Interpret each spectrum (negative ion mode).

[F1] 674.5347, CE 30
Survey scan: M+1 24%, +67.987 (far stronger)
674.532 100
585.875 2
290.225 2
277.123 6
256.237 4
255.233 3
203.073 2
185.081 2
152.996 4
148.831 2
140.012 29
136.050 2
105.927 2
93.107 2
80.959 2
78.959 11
A weak lead: PE-Cer 35:1;O2, C37H75N2O6P, [M-H]-. What was isolated is the M+1 isotope of that ion. Observed at 669 s.

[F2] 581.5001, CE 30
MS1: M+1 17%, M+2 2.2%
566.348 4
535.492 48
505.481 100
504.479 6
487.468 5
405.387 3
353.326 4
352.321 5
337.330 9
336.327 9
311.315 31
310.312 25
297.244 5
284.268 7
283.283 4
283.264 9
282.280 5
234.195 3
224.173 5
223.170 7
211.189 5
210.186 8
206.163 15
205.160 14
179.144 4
Tentative composition C35H66NO5-. What was isolated is the M+1 isotope of that ion. Observed at 670 s.

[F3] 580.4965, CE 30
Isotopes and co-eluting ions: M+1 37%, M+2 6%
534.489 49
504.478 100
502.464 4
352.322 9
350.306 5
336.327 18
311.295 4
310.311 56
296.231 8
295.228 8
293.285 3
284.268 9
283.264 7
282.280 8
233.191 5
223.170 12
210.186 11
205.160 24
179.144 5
Tentative composition C35H66NO5-. Likely class: Fatty Acyls. Observed at 669 s.
Peak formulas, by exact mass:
- 179.144 = C12H19O-
- 205.160 = C14H21O-
- 210.186 = C13H24NO-
- 223.170 = C14H23O2-
- 233.191 = C16H25O-
- 282.280 = C18H36NO-
- 283.264 = C18H35O2-
- 295.228 = C18H31O3-
- 310.311 = C20H40NO-
- 336.327 = C22H42NO-
- 350.306 = C22H40NO2-
- 352.322 = C22H42NO2-
- 504.478 = C33H62NO2- (loss of C2H4O3)
- 534.489 = C34H64NO3- (loss of CH2O2)

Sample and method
Organism: Helicoverpa armigera
MS platform: Thermo Fusion Tribrid Orbitrap
Time: early response (0.5-6 h)
Method: negative mode
Medium: artificial diet
Material: whole larvae
Treatment: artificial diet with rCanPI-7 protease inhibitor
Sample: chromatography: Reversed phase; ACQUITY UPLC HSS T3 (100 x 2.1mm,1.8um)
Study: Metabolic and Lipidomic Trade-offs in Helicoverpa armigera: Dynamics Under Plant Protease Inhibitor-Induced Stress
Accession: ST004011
